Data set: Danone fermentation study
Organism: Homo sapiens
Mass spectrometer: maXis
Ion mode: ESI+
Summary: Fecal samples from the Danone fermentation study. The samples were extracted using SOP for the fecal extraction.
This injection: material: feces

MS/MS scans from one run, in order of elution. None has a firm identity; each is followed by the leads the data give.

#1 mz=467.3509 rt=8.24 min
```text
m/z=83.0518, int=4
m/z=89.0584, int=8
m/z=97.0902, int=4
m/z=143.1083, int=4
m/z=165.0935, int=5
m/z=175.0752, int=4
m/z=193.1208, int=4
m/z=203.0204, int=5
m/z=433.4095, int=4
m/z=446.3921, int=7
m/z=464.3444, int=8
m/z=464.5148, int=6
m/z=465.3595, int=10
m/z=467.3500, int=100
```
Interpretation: Ion formula C29H48NaO3+; adduct and structure open. This ion alone may not settle the call.

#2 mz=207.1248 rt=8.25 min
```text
m/z=83.0604, int=13, id=C4H7N2+
m/z=124.0877, int=11, id=C6H10N3+
m/z=147.0721, int=4
m/z=148.0870, int=30, id=C8H10N3+
m/z=149.0904, int=6
m/z=150.0675, int=3, id=C7H8N3O+
m/z=165.1141, int=49, id=C8H13N4+
m/z=165.8772, int=3
m/z=166.0746, int=2
m/z=166.1015, int=13
m/z=167.0952, int=11
m/z=207.1247, int=100, id=C10H15N4O+ precursor
```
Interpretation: C10H15N4O+; most likely C10H14N4O as [M+H]+. No structure assigned. This scan alone may not settle the call.

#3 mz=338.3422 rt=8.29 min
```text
m/z=83.0858, int=6, id=C6H11+
m/z=86.0594, int=3, id=C4H8NO+
m/z=95.0861, int=3, id=C7H11+
m/z=97.1004, int=7, id=C7H13+
m/z=107.0875, int=4
m/z=111.0790, int=4
m/z=111.1170, int=5, id=C8H15+
m/z=114.0896, int=6
m/z=123.1172, int=6, id=C9H15+
m/z=125.0969, int=4, id=C8H13O+
m/z=198.1814, int=3
m/z=303.3056, int=6, id=C22H39+
m/z=321.3149, int=29, id=C22H41O+
m/z=338.3433, int=100, id=C22H44NO+ precursor
```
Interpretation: Likely the lipid FA 22:1 amide (C22H43NO, [M+H]+).

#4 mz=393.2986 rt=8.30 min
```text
m/z=113.1323, int=8, id=C8H17+
m/z=149.0238, int=100, id=C8H5O3+
m/z=150.0259, int=8
m/z=167.0329, int=31
m/z=393.2981, int=39, id=C24H41O4+ precursor
```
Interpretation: Ion formula probably C24H41O4+. This scan alone may not settle the call.

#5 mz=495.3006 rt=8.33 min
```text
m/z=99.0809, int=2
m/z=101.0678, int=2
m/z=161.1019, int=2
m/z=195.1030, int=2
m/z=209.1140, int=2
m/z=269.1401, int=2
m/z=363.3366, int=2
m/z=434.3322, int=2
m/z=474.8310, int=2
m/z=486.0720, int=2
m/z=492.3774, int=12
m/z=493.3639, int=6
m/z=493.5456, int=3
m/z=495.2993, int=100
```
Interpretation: Ion formula C29H45NaO3P+; adduct and structure open. This ion alone may not settle the call.

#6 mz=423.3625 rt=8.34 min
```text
m/z=109.1006, int=12, id=C8H13+
m/z=121.0995, int=24
m/z=123.1170, int=15, id=C9H15+
m/z=135.1161, int=14, id=C10H15+
m/z=147.1174, int=13, id=C11H15+
m/z=161.1344, int=10
m/z=191.1823, int=10
m/z=201.1664, int=9
m/z=205.1986, int=20
m/z=219.1739, int=27, id=C15H23O+
m/z=259.2077, int=10
m/z=327.2673, int=51, id=C23H35O+
m/z=339.2674, int=24, id=C24H35O+
m/z=423.3626, int=100, id=C30H47O+ precursor
```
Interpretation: C30H47O+; most likely C30H46O as [M+H]+. No structure assigned.

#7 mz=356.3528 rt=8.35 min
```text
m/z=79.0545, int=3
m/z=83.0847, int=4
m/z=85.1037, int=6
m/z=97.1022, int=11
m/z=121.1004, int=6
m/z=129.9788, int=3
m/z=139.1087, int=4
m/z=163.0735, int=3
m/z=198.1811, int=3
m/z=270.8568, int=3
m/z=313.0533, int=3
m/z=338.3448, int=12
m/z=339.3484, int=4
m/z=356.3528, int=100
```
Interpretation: Ion formula probably C22H46NO2+.

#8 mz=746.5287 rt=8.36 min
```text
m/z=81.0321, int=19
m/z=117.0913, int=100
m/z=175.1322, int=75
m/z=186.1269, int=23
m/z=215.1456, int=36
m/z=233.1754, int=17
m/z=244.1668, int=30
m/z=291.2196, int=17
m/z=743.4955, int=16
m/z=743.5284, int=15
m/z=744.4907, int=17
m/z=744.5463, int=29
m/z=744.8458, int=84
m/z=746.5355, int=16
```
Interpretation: Fragments with one fitting formula: 117.0913 C6H13O2+. No formula scored well. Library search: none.

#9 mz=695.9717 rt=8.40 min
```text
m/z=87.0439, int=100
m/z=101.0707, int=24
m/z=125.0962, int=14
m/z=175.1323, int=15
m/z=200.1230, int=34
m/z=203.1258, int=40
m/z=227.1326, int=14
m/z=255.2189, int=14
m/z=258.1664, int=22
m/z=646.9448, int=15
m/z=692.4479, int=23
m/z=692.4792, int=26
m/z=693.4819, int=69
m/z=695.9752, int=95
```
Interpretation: Fragments with one fitting formula: 101.0707 C4H9N2O+, 87.0439 C4H7O2+. No formula scored well. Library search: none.

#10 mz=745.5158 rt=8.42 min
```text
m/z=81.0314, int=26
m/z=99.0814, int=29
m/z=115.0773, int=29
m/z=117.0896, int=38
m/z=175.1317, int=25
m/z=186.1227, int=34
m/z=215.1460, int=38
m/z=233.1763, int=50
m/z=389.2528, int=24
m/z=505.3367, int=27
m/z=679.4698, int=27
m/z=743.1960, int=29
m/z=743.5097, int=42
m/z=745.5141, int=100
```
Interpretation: Fragments with one fitting formula: 99.0814 C6H11O+. No formula scored well. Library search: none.

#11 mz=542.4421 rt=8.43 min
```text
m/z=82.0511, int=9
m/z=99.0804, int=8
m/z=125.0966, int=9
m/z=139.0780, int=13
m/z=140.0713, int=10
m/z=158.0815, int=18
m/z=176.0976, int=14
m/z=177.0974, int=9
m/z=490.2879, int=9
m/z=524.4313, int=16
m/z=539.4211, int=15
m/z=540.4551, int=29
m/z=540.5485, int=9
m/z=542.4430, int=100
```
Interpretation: Precursor loses H2O to 524.4313. Fragments with one fitting formula: 158.0815 C7H12NO3+, 140.0713 C7H10NO2+, 125.0966 C8H13O+. No formula scored well. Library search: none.

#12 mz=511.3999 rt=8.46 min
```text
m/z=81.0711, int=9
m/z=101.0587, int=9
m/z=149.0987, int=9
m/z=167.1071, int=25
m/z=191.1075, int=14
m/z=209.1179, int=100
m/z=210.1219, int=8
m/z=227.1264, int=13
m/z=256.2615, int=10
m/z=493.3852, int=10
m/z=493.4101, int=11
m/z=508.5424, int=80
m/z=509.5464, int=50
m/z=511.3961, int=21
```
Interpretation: Ion formula probably C30H55O6+.

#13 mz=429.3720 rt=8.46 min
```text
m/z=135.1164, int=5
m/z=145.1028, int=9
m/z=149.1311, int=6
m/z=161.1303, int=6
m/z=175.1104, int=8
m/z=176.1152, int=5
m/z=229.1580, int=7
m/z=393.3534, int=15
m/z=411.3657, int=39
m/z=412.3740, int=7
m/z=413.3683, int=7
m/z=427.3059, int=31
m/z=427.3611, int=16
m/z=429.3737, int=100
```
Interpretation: Ion formula probably C29H49O2+.

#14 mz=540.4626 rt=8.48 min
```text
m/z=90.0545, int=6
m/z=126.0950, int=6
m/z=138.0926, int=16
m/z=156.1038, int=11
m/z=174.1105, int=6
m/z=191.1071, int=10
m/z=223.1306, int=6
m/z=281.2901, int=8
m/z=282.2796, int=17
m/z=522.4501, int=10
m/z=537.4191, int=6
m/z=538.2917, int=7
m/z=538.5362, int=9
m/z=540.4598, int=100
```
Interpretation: Fragments with one fitting formula: 90.0545 C3H8NO2+. No formula scored well. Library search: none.

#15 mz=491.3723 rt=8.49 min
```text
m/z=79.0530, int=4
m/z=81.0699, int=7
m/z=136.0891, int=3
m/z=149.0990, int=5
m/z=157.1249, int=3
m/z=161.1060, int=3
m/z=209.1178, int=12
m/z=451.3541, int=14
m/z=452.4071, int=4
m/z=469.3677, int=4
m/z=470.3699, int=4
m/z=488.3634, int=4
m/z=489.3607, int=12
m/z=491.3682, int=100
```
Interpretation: Fragments with one fitting formula: 81.0699 C6H9+. No formula scored well. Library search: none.

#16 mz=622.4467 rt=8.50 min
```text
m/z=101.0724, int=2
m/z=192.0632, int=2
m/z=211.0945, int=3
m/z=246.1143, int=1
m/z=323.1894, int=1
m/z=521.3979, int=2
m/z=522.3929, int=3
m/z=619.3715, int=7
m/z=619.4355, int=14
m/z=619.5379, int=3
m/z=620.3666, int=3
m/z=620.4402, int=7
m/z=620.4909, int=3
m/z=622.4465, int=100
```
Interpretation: No formula scored well. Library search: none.

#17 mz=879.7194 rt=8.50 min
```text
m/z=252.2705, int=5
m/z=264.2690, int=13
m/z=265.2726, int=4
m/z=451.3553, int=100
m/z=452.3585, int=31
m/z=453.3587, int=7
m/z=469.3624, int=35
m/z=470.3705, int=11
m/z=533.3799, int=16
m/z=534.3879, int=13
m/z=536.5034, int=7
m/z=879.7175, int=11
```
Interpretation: Ion formula probably C58H96NaO4+.

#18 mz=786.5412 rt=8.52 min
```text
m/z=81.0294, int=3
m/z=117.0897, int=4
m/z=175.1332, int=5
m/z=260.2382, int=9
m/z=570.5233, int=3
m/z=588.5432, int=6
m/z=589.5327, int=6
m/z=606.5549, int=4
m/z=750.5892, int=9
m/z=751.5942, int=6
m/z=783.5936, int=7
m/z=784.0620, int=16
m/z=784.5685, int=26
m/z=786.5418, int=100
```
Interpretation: Ion formula probably C46H77NO7P+. This scan alone may not settle the call.

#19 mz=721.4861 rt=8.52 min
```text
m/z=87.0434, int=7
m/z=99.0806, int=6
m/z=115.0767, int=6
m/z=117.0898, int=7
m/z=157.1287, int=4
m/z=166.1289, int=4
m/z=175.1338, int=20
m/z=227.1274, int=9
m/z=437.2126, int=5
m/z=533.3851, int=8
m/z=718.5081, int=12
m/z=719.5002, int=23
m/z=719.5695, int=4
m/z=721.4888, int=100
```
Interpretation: Ion formula probably C39H70NaO10+. This scan alone may not settle the call.

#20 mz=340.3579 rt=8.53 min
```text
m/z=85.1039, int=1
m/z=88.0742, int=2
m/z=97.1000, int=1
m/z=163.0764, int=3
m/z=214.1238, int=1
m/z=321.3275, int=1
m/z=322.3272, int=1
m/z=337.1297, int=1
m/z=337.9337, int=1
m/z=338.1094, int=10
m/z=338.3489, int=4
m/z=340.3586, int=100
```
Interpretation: Ion formula C22H46NO+; adduct and structure open. This scan alone may not settle the call.

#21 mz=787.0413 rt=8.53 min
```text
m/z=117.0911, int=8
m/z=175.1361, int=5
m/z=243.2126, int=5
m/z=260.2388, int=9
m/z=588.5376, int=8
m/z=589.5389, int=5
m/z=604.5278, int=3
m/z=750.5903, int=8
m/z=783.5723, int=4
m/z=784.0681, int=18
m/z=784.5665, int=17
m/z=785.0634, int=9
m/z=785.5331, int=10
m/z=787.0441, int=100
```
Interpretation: No formula scored well. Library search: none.

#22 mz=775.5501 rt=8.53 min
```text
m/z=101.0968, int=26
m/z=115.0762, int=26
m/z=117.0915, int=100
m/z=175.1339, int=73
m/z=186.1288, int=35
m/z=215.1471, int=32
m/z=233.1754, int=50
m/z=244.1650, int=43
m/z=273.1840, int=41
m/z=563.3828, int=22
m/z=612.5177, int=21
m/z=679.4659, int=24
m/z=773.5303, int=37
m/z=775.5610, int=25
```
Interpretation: Fragments with one fitting formula: 117.0915 C6H13O2+, 115.0762 C6H11O2+, 101.0968 C6H13O+. No formula scored well. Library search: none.

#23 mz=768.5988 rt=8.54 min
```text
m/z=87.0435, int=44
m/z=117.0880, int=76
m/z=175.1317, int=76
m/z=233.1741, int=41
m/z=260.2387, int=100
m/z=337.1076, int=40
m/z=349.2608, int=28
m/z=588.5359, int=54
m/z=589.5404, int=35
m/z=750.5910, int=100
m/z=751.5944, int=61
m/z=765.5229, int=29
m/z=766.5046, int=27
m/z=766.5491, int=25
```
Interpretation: Tentatively the lipid HexCer 38:3;O3 (C44H81NO9, [M+H]+).

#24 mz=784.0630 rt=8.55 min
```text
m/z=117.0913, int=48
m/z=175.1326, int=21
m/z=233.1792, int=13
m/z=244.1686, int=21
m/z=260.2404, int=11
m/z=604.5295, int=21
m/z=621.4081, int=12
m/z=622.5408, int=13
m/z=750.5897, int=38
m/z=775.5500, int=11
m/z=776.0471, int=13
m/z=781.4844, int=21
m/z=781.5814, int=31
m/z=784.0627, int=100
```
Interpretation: Fragments with one fitting formula: 117.0913 C6H13O2+. No formula scored well. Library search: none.

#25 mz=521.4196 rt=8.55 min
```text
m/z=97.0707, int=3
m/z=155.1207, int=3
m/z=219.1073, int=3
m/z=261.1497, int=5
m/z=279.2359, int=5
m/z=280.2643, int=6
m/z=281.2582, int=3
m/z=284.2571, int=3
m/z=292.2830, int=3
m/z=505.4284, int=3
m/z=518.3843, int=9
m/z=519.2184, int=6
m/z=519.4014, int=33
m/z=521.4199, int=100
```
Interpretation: No formula scored well. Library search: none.

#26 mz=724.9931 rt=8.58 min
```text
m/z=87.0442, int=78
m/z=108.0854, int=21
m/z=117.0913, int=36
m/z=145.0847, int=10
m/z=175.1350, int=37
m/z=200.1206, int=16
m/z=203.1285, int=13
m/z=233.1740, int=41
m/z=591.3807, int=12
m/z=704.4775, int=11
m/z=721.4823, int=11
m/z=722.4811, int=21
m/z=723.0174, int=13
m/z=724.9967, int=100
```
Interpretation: Fragments with one fitting formula: 117.0913 C6H13O2+, 87.0442 C4H7O2+. No formula scored well. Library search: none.

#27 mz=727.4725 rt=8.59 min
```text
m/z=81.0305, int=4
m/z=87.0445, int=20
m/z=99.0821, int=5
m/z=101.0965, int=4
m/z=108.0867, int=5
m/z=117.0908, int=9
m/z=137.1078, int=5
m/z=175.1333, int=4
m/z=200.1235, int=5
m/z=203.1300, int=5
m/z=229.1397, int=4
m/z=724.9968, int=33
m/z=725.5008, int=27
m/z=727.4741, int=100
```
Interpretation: Fragments with one fitting formula: 137.1078 C8H13N2+, 101.0965 C6H13O+, 87.0445 C4H7O2+. No formula scored well. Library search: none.

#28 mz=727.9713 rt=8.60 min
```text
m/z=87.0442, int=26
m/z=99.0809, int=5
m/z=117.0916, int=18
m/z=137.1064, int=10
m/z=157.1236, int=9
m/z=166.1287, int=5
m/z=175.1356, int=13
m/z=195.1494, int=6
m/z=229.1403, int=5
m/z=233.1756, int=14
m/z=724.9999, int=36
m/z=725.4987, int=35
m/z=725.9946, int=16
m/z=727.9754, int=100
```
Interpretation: Fragments with one fitting formula: 117.0916 C6H13O2+, 99.0809 C6H11O+, 87.0442 C4H7O2+. No formula scored well. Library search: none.

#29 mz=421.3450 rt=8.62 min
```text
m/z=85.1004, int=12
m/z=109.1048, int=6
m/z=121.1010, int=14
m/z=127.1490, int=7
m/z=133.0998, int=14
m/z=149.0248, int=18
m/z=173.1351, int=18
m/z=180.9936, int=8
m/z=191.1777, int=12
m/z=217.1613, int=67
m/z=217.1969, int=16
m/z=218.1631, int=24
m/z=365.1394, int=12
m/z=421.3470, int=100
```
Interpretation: Ion formula probably C30H45O+. This scan alone may not settle the call.
